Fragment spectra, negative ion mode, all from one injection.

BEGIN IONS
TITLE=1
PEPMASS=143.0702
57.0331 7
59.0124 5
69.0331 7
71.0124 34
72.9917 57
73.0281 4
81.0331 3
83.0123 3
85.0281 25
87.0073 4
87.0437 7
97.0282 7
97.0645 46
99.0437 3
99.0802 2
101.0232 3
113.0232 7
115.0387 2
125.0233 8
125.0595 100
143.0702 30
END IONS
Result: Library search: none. Formula: undetermined. Losses from the precursor: H2O to 125.0595, CH2O2 to 97.0645. CE 27.5.

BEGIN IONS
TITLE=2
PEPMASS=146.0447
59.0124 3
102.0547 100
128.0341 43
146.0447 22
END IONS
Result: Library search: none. Formula: undetermined. Losses from the precursor: H2O to 128.0341, CO2 to 102.0547. CE 27.5.

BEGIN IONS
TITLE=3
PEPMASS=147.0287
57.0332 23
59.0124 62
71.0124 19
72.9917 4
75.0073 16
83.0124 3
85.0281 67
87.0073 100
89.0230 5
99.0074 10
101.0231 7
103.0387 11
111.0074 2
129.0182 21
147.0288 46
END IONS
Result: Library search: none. Formula: undetermined. Losses from the precursor: H2O to 129.0182, CO2 to 103.0387, C2H4O2 to 87.0073. CE 27.5.

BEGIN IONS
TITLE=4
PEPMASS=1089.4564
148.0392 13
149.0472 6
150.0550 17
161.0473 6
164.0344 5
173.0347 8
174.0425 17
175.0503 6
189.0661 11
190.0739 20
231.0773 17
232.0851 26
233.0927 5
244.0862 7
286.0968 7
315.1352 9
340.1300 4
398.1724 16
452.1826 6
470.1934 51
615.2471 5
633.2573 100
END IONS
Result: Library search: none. Formula: undetermined. Low-mass fragments fit 174.0425 C7H4N5O-, 149.0472 C6H5N4O-. CE 27.5.

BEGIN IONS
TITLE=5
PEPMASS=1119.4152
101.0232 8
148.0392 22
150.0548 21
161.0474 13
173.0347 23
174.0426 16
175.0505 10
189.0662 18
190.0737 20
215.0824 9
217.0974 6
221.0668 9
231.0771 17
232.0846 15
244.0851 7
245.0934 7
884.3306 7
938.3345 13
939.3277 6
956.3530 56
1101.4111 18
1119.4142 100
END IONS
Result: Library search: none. Formula: undetermined. Low-mass fragments fit 174.0426 C7H4N5O-. CE 27.5.

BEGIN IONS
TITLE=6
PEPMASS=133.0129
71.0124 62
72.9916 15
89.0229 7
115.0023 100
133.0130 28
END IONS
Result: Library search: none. Formula: undetermined. Losses from the precursor: H2O to 115.0023, C2H4O2 to 72.9916. CE 27.5.

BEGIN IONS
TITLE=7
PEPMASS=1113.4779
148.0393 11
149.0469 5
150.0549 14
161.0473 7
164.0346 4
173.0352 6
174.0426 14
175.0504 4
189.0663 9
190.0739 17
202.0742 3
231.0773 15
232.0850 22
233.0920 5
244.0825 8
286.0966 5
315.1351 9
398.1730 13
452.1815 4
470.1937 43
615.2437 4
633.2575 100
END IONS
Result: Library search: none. Formula: undetermined. Low-mass fragments fit 174.0426 C7H4N5O-, 149.0469 C6H5N4O-. CE 27.5.

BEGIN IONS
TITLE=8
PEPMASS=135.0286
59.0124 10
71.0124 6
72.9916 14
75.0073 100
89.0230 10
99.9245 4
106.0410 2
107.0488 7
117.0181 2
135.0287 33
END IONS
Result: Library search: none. Formula: undetermined. Losses from the precursor: CH2O2 to 89.0230, C2H4O2 to 75.0073. CE 27.5.

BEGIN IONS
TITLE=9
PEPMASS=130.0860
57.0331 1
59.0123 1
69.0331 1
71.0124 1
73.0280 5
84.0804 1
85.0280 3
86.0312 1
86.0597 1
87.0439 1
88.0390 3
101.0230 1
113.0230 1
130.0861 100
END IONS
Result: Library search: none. Formula: undetermined. Losses from the precursor: C3H6 to 88.0390, C2H7N to 85.0280, CH2O2 to 84.0804, C3H9N to 71.0124. CE 27.5.

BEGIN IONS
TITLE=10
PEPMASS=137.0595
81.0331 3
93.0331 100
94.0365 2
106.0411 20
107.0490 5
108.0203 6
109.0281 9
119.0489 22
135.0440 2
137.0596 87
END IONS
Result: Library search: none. Formula: undetermined. Losses from the precursor: H2O to 119.0489. Low-mass fragments fit 108.0203 C4H2N3O-, 106.0411 C5H4N3-. CE 27.5.

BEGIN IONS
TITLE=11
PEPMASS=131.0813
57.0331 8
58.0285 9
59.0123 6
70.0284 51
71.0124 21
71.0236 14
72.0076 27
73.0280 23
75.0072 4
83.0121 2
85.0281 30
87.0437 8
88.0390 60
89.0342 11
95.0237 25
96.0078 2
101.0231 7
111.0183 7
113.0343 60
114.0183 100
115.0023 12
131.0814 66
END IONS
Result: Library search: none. Formula: undetermined. Losses from the precursor: C3H6 to 89.0342, C3H9N to 72.0076. CE 27.5.

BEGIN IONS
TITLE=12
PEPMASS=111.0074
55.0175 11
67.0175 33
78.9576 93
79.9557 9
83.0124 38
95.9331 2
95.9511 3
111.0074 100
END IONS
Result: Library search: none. Formula: undetermined. Losses from the precursor: CO to 83.0124, CO2 to 67.0175. CE 27.5.

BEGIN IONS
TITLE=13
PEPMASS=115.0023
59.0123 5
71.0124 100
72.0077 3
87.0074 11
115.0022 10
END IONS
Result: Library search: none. Formula: undetermined. Losses from the precursor: CO to 87.0074, CO2 to 71.0124. CE 27.5.

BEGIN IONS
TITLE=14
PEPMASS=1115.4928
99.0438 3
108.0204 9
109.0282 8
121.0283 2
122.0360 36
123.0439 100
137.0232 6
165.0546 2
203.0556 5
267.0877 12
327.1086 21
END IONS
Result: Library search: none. Formula: undetermined. Low-mass fragments fit 122.0360 C5H4N3O-, 108.0204 C4H2N3O-. CE 27.5.

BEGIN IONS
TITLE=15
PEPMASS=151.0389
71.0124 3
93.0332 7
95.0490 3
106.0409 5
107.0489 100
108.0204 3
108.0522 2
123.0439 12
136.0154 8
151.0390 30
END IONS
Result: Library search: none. Formula: undetermined. Losses from the precursor: CO to 123.0439, CO2 to 107.0489. CE 27.5.

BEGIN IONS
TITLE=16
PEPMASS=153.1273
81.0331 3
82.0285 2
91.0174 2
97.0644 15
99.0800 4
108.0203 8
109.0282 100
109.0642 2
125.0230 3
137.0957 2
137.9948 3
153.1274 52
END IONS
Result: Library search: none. Formula: undetermined. Losses from the precursor: C4H8 to 97.0644. CE 27.5.

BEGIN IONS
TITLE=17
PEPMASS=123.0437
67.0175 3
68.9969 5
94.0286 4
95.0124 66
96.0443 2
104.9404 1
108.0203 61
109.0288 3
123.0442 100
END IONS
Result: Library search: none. Formula: undetermined. Losses from the precursor: C2H4 to 95.0124. Low-mass fragments fit 108.0203 C4H2N3O-. CE 27.5.

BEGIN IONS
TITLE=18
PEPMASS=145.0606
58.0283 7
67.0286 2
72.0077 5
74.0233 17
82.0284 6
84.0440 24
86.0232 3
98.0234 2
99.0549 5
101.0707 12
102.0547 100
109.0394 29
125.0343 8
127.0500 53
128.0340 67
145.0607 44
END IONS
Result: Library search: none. Formula: undetermined. Losses from the precursor: NH3 to 128.0340, H2O to 127.0500, 2 H2O to 109.0394, HNCO to 102.0547. CE 27.5.

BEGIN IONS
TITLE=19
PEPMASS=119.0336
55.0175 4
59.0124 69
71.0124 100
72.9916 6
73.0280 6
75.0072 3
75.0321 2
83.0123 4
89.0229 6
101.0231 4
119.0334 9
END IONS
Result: Ion formula C4H7O4-; adduct and structure open. CE 27.5.

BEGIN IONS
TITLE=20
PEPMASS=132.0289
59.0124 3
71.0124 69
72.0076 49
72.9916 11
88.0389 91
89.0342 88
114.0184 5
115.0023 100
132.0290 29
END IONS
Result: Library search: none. Formula: undetermined. Losses from the precursor: NH3 to 115.0023, CO2 to 88.0389, C2H4O2 to 72.0076. CE 27.5.

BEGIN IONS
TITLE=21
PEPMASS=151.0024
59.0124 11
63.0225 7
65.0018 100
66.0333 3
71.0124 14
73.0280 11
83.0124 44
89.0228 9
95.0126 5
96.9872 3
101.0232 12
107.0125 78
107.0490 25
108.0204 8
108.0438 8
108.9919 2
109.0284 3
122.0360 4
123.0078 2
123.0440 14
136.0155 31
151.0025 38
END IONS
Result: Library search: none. Formula: undetermined. Losses from the precursor: CO2 to 107.0125, C3H2O3 to 65.0018. CE 27.5.

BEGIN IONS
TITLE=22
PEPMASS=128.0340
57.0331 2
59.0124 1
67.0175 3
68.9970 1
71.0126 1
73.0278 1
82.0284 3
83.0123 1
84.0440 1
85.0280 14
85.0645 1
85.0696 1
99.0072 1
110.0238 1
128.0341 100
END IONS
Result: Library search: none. Formula: undetermined. Losses from the precursor: HNCO to 85.0280, CH2O2 to 82.0284. CE 27.5.

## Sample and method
Organism listed for the study: Physcomitrium patens
Instrument: Q Exactive
Title: Reference metabolome of Physcomitrium patens, several tissues, redundant spectra removed
